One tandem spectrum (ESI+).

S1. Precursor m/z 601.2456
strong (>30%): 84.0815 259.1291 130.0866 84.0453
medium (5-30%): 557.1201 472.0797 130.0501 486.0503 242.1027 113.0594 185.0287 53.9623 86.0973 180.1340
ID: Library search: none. No confident formula. Fragments with one fitting formula: 130.0866 C6H12NO2+, 130.0501 C5H8NO3+. CE 27.5.

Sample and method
Species named by the depositors: Juncus setchuensis
Instrument: Q Exactive
Dataset: Reference metabolome of Juncus setchuensis, several tissues, redundant spectra removed
